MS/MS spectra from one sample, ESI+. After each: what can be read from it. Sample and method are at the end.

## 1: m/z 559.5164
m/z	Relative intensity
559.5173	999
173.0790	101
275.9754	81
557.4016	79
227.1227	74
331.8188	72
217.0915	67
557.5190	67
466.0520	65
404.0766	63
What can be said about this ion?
Best ion formula, uncertain: C34H68N2NaO2+. This ion alone may not settle the call. Eluted at 10.3 min.

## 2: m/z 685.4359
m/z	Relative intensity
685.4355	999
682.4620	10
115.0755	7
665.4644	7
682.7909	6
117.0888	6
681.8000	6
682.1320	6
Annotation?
Ion formula C42H63NaO4P+; adduct and structure open. This ion alone may not settle the call. Eluted at 10.0 min.

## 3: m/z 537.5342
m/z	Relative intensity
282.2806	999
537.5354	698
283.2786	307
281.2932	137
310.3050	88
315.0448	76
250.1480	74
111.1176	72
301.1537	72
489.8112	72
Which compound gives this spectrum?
Best ion formula, uncertain: C34H69N2O2+. Eluted at 10.3 min.

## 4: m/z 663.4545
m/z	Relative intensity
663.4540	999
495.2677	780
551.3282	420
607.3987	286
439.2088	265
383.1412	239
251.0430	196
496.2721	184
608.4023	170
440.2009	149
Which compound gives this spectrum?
Ion formula C42H64O4P+; adduct and structure open. A better scan would help confirm this. Eluted at 10.0 min.

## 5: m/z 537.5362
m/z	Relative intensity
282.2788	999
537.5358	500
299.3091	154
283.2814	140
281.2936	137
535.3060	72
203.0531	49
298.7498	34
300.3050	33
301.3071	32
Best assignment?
Tentatively N-[2-(hexadecanoylamino)ethyl]hexadecanamide, CCCCCCCCCCCCCCCC(=O)NCCNC(=O)CCCCCCCCCCCCCCC or a related isomer (C34H68N2O2, [M+H]+). Likely class: Fatty Acyls. Eluted at 10.3 min.
Annotated peaks: m/z 281.2936 C18H37N2+; m/z 282.2788 C18H36NO+; m/z 537.5358 C34H69N2O2+ precursor
Structure candidates for C34H68N2O2 [M+H]+, most likely first: N-[2-(hexadecanoylamino)ethyl]hexadecanamide, CCCCCCCCCCCCCCCC(=O)NCCNC(=O)CCCCCCCCCCCCCCC, p=69%; something else, p=31%

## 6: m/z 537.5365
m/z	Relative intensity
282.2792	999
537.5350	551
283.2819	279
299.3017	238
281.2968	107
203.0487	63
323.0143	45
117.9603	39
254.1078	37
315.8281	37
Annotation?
Tentatively N-[2-(hexadecanoylamino)ethyl]hexadecanamide, CCCCCCCCCCCCCCCC(=O)NCCNC(=O)CCCCCCCCCCCCCCC or a related isomer (C34H68N2O2, [M+H]+). Likely class: Fatty Acyls. Eluted at 10.3 min.
Annotated peaks: m/z 282.2792 C18H36NO+; m/z 537.5350 C34H69N2O2+ precursor
Structure candidates for C34H68N2O2 [M+H]+, most likely first: N-[2-(hexadecanoylamino)ethyl]hexadecanamide, CCCCCCCCCCCCCCCC(=O)NCCNC(=O)CCCCCCCCCCCCCCC, p=68%; something else, p=32%

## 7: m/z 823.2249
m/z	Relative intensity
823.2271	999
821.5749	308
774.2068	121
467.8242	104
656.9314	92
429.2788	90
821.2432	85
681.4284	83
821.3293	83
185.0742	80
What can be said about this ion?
No annotation. Eluted at 10.3 min.

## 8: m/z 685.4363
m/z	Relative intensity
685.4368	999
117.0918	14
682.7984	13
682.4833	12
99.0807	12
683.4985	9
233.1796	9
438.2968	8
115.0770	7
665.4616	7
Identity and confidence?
Ion formula C42H63NaO4P+; adduct and structure open. This ion alone may not settle the call. Eluted at 10.0 min.
